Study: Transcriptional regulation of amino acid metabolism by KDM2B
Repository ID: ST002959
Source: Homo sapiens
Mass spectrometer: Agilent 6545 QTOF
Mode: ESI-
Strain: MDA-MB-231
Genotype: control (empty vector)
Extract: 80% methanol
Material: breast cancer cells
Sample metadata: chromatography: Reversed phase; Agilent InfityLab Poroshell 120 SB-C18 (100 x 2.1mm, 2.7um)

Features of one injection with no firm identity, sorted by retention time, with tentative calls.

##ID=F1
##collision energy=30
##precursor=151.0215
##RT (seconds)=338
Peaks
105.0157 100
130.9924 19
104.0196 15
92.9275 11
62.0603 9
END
Mass differences fit CH2O2 to 105.0157.

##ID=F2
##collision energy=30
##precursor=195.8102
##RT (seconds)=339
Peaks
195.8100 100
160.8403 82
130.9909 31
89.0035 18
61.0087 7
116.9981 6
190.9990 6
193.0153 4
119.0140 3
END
Reads as inorganic or metal-containing ion. Confidence 0.80. The spectrum may be mixed.

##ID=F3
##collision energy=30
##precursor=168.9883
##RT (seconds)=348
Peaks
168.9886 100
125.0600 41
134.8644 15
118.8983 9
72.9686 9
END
Reads as inorganic or metal-containing ion. Confidence 0.65.

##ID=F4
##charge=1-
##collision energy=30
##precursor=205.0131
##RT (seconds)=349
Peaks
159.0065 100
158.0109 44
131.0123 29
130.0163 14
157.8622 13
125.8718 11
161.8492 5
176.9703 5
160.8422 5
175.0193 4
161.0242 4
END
Mass differences fit CH2O2 to 159.0065, C2H2O3 to 131.0123. Ranked ion formulas (unconfirmed): C5H6ClN4O3- (51% of fragment height). Under C5H6ClN4O3-: fragments: 159.0065 C4H4ClN4O-, 130.0163 C4H5ClN3-.

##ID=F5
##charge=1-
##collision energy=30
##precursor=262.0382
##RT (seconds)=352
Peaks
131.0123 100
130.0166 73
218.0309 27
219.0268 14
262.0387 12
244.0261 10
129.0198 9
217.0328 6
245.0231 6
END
Reads as metal adduct ion. Confidence 0.60.

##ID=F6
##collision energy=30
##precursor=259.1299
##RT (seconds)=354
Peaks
128.0344 100 C5H6NO3-
130.0856 57 C6H12NO2-
241.1199 17
129.0199 15
223.1075 13 C11H15N2O3-
197.1291 11
174.9976 9
154.9915 6
146.9609 6
END
Ion formula probably C11H19N2O5-. The call may need more than this one scan. Confidence 0.84.

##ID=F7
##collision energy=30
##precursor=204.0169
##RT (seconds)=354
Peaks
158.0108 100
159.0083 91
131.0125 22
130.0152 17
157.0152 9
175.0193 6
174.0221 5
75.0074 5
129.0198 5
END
Mass differences fit CH2O2 to 158.0108, C2H2O3 to 130.0152.

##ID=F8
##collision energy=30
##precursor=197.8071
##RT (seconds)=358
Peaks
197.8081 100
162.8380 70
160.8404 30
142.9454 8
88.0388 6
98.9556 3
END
Reads as inorganic or metal-containing ion. Confidence 0.80.

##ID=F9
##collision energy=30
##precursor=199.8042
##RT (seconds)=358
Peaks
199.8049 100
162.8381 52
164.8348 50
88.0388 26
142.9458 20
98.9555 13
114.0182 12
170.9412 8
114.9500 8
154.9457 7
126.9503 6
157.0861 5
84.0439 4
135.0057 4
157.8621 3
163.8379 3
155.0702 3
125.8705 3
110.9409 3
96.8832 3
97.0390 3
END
Reads as inorganic or metal-containing ion. Confidence 0.80.

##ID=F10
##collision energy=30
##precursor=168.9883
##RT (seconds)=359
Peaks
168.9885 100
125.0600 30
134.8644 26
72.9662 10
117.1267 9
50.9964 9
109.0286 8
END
Reads as inorganic or metal-containing ion. This scan alone may not settle the call. Confidence 0.78.

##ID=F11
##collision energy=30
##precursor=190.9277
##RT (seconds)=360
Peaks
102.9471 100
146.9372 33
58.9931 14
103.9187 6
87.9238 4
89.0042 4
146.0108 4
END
Reads as inorganic or metal-containing ion. Confidence 0.80.

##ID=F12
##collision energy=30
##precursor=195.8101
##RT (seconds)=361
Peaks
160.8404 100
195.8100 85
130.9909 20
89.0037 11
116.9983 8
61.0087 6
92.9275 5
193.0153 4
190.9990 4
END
Reads as inorganic or metal-containing ion. Confidence 0.80. The spectrum may be mixed.

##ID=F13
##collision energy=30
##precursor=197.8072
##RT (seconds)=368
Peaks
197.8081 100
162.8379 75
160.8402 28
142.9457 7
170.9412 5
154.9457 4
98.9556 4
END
Reads as inorganic or metal-containing ion. Confidence 0.80.

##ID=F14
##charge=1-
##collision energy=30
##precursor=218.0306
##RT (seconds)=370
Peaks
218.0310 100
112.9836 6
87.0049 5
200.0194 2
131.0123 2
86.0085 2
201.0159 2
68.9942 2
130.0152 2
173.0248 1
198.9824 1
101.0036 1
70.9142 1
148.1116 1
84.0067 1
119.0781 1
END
Mass differences fit H2O to 200.0194.

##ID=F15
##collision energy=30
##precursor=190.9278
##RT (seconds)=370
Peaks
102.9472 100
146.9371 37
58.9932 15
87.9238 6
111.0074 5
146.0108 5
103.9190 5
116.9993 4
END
Reads as inorganic or metal-containing ion. Confidence 0.80.

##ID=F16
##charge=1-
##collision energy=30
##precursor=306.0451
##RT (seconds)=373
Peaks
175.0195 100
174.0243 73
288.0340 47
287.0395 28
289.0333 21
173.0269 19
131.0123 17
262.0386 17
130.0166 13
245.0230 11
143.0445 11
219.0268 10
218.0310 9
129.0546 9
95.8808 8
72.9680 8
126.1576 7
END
Unknown.

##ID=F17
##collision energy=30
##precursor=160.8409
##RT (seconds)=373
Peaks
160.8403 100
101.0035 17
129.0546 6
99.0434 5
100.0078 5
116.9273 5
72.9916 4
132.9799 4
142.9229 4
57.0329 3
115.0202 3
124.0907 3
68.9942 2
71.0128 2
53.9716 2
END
Unassigned.

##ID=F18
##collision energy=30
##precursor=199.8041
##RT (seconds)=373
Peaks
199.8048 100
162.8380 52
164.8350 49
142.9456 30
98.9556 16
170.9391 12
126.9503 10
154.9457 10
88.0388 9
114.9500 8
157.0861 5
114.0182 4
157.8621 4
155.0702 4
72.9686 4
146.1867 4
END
Reads as inorganic or metal-containing ion. Confidence 0.80.

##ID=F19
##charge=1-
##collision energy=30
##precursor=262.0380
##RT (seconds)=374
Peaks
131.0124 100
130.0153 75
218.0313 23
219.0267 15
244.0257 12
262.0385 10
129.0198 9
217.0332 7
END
Reads as metal adduct ion. Confidence 0.60.

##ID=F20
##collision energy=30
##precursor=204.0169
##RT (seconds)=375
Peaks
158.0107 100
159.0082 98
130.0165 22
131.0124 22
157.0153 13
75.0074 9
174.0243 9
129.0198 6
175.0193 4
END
Mass differences fit CH2O2 to 158.0107, C2H2O3 to 130.0165.

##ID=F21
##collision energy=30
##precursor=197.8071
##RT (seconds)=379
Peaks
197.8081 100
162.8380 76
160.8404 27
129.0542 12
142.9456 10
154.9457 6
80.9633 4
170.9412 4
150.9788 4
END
Reads as inorganic or metal-containing ion. Confidence 0.80.

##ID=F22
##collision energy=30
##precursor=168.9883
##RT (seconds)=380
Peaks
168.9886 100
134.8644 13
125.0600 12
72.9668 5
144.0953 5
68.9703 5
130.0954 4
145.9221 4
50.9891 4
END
Reads as inorganic or metal-containing ion. This scan alone may not settle the call. Confidence 0.78.
